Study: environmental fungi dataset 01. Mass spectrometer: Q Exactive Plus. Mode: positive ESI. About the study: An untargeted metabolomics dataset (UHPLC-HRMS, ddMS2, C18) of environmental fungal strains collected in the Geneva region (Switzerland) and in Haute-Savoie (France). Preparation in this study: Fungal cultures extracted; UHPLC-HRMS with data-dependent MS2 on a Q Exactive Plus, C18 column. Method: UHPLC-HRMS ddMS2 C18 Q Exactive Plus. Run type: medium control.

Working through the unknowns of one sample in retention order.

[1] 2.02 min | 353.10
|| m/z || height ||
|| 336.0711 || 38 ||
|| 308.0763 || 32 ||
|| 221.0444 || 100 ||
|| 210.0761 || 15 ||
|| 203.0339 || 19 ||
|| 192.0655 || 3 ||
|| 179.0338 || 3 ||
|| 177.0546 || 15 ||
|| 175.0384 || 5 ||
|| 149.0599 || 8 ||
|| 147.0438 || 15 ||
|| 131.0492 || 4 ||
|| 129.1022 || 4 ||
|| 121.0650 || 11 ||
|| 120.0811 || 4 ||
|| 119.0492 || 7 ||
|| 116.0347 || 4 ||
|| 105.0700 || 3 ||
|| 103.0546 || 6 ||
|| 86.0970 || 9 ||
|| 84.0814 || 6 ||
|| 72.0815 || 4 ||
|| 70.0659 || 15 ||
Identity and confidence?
Low-mass fragments fit 121.0650 C8H9O+, 103.0546 C8H7+, 86.0970 C5H12N+, 84.0814 C5H10N+.

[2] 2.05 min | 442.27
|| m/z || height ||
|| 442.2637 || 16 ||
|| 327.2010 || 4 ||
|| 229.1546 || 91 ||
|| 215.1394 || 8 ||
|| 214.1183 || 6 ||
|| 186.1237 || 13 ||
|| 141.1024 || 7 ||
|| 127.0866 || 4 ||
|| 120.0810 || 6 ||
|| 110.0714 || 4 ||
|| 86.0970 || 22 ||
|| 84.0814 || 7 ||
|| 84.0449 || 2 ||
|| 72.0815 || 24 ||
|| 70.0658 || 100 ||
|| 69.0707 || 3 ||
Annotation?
Low-mass fragments fit 141.1024 C7H13N2O+, 120.0810 C8H10N+, 86.0970 C5H12N+.

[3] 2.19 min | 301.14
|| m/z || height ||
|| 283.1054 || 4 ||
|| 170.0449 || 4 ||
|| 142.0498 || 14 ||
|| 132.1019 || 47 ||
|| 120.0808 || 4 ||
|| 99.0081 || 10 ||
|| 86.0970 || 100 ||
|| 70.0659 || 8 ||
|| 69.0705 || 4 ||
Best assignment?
Low-mass fragments fit 142.0498 C6H8NO3+, 132.1019 C6H14NO2+, 99.0081 C4H3O3+, 86.0970 C5H12N+.

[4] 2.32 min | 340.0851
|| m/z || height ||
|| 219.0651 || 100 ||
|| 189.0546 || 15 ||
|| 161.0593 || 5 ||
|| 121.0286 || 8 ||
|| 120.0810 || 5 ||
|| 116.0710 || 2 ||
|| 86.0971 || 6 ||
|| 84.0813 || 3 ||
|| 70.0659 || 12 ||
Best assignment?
Low-mass fragments fit 120.0810 C8H10N+, 86.0971 C5H12N+.

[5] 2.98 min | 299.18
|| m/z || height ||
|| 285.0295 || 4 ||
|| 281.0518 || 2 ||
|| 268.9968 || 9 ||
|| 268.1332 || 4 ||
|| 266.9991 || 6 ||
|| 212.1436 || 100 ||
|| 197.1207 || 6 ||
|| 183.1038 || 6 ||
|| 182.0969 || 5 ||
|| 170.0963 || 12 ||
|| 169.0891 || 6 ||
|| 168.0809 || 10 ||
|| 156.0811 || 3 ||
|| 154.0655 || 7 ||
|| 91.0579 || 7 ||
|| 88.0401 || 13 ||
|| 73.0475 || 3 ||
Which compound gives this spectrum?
Not annotated.

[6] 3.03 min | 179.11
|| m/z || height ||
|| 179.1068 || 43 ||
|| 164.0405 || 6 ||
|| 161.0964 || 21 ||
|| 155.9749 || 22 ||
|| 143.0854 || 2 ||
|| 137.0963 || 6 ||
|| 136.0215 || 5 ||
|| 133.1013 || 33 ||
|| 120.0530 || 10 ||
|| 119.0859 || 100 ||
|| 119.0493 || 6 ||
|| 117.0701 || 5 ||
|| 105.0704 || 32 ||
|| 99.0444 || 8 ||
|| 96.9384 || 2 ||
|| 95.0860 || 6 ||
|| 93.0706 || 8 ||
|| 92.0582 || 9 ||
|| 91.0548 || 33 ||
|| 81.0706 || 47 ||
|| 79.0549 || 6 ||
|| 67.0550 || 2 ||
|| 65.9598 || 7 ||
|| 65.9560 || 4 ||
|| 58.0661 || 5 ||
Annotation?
No confident match or formula.

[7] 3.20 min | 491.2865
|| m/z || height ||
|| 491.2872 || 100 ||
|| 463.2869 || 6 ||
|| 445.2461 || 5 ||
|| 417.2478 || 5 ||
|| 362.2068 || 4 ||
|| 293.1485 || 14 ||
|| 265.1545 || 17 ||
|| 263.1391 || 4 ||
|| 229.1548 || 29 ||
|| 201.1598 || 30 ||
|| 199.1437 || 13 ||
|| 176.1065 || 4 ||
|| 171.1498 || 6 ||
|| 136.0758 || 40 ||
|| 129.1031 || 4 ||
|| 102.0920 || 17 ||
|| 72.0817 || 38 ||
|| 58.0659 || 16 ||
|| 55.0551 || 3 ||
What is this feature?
Low-mass fragments fit 171.1498 C9H19N2O+, 136.0758 C8H10NO+, 102.0920 C5H12NO+.

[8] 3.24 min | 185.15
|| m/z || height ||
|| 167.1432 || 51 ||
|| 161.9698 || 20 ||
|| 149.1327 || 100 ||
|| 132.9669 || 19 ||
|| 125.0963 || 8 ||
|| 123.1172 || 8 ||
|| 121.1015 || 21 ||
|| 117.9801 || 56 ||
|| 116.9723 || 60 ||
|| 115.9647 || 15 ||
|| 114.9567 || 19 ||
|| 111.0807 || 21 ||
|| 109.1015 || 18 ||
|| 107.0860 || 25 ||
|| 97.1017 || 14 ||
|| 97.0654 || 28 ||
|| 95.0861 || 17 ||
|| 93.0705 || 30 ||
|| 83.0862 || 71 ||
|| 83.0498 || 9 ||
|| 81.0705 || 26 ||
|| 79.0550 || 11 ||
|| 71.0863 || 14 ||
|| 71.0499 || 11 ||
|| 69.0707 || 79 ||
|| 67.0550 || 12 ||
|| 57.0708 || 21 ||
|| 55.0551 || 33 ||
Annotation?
Not annotated.

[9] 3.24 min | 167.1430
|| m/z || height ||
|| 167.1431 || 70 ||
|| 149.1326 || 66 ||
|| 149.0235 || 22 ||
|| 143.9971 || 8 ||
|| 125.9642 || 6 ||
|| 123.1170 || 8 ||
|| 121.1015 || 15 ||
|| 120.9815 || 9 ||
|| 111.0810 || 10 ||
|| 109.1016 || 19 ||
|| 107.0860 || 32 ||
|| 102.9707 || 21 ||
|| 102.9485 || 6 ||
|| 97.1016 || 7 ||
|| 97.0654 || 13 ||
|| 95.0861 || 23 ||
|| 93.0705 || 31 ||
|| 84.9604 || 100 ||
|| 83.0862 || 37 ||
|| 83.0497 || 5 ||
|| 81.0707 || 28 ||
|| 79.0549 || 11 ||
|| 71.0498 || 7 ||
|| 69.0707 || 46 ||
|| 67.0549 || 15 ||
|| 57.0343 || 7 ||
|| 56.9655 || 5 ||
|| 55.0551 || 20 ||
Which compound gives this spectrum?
Low-mass fragments fit 149.1326 C11H17+, 123.1170 C9H15+, 121.1015 C9H13+, 111.0810 C7H11O+, 109.1016 C8H13+, 107.0860 C8H11+, 97.1016 C7H13+, 97.0654 C6H9O+, 95.0861 C7H11+, 93.0705 C7H9+.

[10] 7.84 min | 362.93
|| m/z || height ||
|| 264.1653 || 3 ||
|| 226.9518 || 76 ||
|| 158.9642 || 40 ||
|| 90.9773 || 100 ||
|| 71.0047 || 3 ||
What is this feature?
Likely inorganic or metal-containing ion. (p = 0.80)
